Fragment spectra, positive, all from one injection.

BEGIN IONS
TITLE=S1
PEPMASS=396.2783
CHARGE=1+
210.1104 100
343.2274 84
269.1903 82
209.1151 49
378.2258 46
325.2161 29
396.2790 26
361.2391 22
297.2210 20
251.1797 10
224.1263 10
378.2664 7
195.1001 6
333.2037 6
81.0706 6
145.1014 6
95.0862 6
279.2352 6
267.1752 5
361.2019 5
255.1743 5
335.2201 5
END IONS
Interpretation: By mass alone: 145.1014 C11H13+, 95.0862 C7H11+, 81.0706 C6H9+. RT 390 s.

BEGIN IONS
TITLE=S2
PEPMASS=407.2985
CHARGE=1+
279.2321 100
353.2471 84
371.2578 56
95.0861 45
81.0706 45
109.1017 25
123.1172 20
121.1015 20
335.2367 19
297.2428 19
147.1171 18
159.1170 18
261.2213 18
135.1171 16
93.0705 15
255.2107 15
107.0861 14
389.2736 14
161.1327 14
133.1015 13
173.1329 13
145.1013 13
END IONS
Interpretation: Best ion formula, uncertain: C21H43O7+. RT 391 s.
Assigned peaks: 81.0706 C6H9+; 93.0705 C7H9+; 95.0861 C7H11+; 107.0861 C8H11+; 109.1017 C8H13+; 121.1015 C9H13+; 123.1172 C9H15+; 133.1015 C10H13+; 135.1171 C10H15+; 145.1013 C11H13+; 147.1171 C11H15+; 159.1170 C12H15+; 161.1327 C12H17+; 173.1329 C13H17+; 261.2213 C18H29O+; 279.2321 C18H31O2+; 297.2428 C18H33O3+

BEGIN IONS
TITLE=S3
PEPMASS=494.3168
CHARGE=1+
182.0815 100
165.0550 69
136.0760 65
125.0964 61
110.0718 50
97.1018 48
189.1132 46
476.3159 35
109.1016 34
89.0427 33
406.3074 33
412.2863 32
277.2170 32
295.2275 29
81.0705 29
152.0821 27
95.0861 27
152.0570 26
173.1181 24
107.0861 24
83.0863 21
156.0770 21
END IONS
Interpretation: By mass alone: 173.1181 C9H17O3+, 156.0770 C6H10N3O2+, 152.0821 C7H10N3O+, 136.0760 C8H10NO+, 125.0964 C8H13O+, 109.1016 C8H13+, 107.0861 C8H11+, 97.1018 C7H13+, 95.0861 C7H11+, 83.0863 C6H11+, 81.0705 C6H9+. RT 393 s.

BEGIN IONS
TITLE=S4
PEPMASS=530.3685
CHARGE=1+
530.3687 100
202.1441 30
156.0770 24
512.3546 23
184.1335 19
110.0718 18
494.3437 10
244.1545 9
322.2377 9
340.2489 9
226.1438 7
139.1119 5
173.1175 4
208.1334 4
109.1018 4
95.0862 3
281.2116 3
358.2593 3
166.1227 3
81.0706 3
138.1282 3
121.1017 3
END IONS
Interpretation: Best ion formula, uncertain: C28H52NO8+. A better scan would help confirm this. RT 393 s.
Assigned peaks: 81.0706 C6H9+; 95.0862 C7H11+; 109.1018 C8H13+; 121.1017 C9H13+; 138.1282 C9H16N+; 139.1119 C9H15O+; 166.1227 C10H16NO+; 173.1175 C9H17O3+; 184.1335 C10H18NO2+; 202.1441 C10H20NO3+; 208.1334 C12H18NO2+; 226.1438 C12H20NO3+; 244.1545 C12H22NO4+; 281.2116 C17H29O3+; 322.2377 C19H32NO3+; 340.2489 C19H34NO4+; 358.2593 C19H36NO5+; 530.3687 C28H52NO8+ precursor

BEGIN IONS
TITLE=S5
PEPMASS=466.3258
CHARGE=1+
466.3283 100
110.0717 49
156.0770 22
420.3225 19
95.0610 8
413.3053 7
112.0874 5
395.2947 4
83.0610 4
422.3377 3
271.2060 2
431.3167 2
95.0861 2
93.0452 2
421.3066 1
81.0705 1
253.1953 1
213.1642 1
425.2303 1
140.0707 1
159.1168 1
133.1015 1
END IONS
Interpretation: Best ion formula, uncertain: C25H44N3O5+. RT 394 s.
Assigned peaks: 83.0610 C4H7N2+; 95.0610 C5H7N2+; 110.0717 C5H8N3+; 112.0874 C5H10N3+; 156.0770 C6H10N3O2+; 271.2060 C19H27O+; 413.3053 C25H39N3O2+•; 420.3225 C24H42N3O3+ loss of CH2O2; 422.3377 C24H44N3O3+ loss of CO2; 466.3283 C25H44N3O5+ precursor
Chance of each structure for C25H43N3O5 [M+H]+: O=C(O)CCCCCCCCCCCCCCCCCC(=O)NC(Cc1cnc[nH]1)C(=O)O (in silico), p=0.10; something else, p=0.90

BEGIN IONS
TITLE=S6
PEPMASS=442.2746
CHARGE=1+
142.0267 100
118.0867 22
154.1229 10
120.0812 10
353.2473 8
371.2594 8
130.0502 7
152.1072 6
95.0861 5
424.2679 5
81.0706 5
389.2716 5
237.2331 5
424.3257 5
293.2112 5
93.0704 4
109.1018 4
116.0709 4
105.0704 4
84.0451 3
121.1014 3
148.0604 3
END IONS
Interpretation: Candidate ion formulas, none certain: C22H40N3O4S+ (92% of fragment height). By mass alone: 154.1229 C9H16NO+, 130.0502 C5H8NO3+, 120.0812 C8H10N+, 118.0867 C5H12NO2+, 95.0861 C7H11+, 81.0706 C6H9+. RT 396 s.

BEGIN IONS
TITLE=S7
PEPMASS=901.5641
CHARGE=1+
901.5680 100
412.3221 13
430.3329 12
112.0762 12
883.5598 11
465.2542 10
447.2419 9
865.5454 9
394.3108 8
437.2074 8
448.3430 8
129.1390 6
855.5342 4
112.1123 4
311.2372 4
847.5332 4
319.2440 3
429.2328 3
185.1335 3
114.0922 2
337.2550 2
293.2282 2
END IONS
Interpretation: Precursor loses 2 H2O to 865.5454, 3 H2O to 847.5332. By mass alone: 129.1390 C7H17N2+, 114.0922 C6H12NO+, 112.1123 C7H14N+, 112.0762 C6H10NO+. RT 396 s.

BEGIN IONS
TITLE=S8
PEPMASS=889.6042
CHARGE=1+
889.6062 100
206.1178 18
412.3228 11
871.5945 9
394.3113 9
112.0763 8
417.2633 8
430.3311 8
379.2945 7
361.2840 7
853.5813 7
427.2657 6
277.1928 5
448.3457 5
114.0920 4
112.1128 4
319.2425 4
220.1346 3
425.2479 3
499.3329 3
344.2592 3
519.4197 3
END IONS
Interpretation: Precursor loses H2O to 871.5945, 2 H2O to 853.5813. By mass alone: 114.0920 C6H12NO+, 112.1128 C7H14N+, 112.0763 C6H10NO+. RT 402 s.

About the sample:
Organism or sample type: Mus musculus
Instrument: Q Exactive
Study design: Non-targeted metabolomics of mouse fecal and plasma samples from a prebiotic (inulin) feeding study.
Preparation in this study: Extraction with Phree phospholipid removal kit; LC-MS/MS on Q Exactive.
Material: feces
Treatment: inulin prebiotic
Extract: Phree phospholipid removal kit
Title: Plasma and Fecal Samples
Accession: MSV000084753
